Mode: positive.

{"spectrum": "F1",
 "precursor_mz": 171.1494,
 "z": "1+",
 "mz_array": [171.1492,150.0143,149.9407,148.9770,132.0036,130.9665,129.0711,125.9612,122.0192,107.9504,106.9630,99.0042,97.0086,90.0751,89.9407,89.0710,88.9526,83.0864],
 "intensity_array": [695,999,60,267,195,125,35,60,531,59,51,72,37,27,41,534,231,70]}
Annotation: Ion formula probably C9H19N2O+. This spectrum alone may not be enough to confirm it. Some main peaks are unassigned, so the spectrum may be mixed. RT 206 s.

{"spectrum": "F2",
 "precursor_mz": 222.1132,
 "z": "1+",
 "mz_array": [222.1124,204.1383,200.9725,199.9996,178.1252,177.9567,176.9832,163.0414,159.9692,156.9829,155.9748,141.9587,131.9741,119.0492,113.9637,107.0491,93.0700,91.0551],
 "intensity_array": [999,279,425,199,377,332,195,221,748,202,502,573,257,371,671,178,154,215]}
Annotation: Ion formula probably C12H16NO3+. A better scan would help confirm this. Some main peaks are unassigned, so the spectrum may be mixed. RT 210 s.

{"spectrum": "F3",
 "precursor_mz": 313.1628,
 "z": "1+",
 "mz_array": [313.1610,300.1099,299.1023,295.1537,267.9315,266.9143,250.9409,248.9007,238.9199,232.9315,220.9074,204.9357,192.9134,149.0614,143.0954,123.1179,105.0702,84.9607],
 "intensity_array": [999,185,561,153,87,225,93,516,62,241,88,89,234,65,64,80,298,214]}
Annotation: Ion formula probably C14H26NaO6+. A better scan would help confirm this. Some main peaks are unassigned, so the spectrum may be mixed. RT 207 s.

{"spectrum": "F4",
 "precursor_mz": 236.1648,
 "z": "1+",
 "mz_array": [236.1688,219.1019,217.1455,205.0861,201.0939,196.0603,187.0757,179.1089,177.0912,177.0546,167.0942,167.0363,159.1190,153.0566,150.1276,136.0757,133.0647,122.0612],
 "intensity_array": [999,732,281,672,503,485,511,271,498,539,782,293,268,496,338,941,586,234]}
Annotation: Precursor loses C3H9N to 177.0912. Low-mass fragments fit 150.1276 C10H16N+, 136.0757 C8H10NO+. Possible markers: 136.0757 (tyrosine immonium). RT 208 s.

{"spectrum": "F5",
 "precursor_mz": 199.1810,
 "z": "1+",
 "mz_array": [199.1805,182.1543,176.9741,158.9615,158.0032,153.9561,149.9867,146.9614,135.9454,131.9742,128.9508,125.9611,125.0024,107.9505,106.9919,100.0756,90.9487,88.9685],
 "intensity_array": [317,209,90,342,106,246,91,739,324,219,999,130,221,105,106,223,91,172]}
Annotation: Ion formula probably C11H23N2O+. This spectrum alone may not be enough to confirm it. Some main peaks are unassigned, so the spectrum may be mixed. RT 204 s.

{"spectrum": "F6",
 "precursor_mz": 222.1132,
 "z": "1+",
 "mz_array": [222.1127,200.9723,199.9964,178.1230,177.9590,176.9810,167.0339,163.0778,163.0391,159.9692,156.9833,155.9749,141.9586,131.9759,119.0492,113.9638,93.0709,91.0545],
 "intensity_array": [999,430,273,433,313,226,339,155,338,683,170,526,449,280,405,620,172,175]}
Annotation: Composition C12H16NO3+; not identified further. A better scan would help confirm this. Some main peaks are unassigned, so the spectrum may be mixed. RT 204 s.

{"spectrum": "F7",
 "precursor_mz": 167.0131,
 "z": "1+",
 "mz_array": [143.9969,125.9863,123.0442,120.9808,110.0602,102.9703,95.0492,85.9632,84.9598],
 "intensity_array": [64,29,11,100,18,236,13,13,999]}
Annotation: Likely inorganic or metal-containing ion. Estimated probability 0.80. RT 205 s.

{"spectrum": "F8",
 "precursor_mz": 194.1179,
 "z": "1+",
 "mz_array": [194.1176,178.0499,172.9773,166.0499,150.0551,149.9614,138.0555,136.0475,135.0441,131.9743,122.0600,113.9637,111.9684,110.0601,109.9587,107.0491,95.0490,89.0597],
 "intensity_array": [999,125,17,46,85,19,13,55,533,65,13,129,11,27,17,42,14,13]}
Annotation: Ion C11H16NO2+, likely [M+H]+ of C11H15NO2; structure open. Estimated probability 0.74. RT 207 s.
Fragment ions: 194.1176 C11H16NO2+ precursor; 150.0551 C8H8NO2+ (loss of C3H8); 135.0441 C8H7O2+ (loss of C3H9N); 110.0601 C6H8NO+ (loss of C5H8O); 107.0491 C7H7O+ (loss of C4H9NO)

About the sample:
Organism: Zea mays with Bacillus subtilis
Instrument: Q-Exactive
Preparation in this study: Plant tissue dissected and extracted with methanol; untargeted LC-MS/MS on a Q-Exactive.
Extract: methanol
Material: corn plant tissue
Treatment: Bacillus subtilis inoculation
Dataset: Corn-Bacillus Interaction V
Tags: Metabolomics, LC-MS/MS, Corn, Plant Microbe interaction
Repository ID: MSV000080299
